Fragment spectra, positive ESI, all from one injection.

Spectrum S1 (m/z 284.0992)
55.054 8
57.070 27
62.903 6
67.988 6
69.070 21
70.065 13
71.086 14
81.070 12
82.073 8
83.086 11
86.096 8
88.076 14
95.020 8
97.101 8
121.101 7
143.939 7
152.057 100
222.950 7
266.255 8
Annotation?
Neutral losses: C5H8O4 to 152.057. Tentatively Guanosine, Nc1nc2c(ncn2C2OC(CO)C(O)C2O)c(=O)[nH]1 or a related isomer (C10H13N5O5, [M+H]+). Another ion of the same compound would help confirm this. Estimated probability 0.54. RT 1.1 min.

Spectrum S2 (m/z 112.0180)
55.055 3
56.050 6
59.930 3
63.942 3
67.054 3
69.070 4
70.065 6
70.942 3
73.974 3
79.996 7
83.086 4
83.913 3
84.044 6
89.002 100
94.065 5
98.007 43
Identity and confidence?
Unassigned. RT 4.3 min.

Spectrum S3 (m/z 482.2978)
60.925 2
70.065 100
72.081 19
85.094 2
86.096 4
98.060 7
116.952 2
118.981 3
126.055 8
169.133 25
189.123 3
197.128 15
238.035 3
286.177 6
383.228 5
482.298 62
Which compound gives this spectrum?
Peaks explained: 197.128 C10H17N2O2+, 169.133 C9H17N2O+, 126.055 C6H8NO2+, 98.060 C5H8NO+, 72.081 C4H10N+, 70.065 C4H8N+. Ion C23H40N5O6+, likely [M+H]+ of C23H39N5O6; structure open. Estimated probability 0.88. RT 3.8 min.
Candidates for C23H39N5O6 [M+H]+, with the chance of each: CC(NC(=O)C(NC(=O)C1CCCN1C(=O)C1CCCN1C(=O)C(N)C(C)C)C(C)C)C(=O)O (in silico): 17%; not listed: 83%

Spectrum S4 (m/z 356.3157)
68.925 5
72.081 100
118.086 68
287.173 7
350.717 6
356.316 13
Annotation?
[M+H]+ of C21H41NO3; probably 2-(hexadecanoylamino)pentanoic acid, CCCCCCCCCCCCCCCC(=O)NC(CCC)C(=O)O or a near isomer. Class: Carboxylic acids and derivatives. Estimated probability 0.78. RT 8.7 min.
Candidates for C21H41NO3 [M+H]+, with the chance of each: 2-(hexadecanoylamino)pentanoic acid, CCCCCCCCCCCCCCCC(=O)NC(CCC)C(=O)O: 46%; N-Palmitoyl valine, CCCCCCCCCCCCCCCC(=O)NC(C(=O)O)C(C)C: 7%; not listed: 47%

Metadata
Organism: Mus musculus
Acquired on: Q Exactive
Project: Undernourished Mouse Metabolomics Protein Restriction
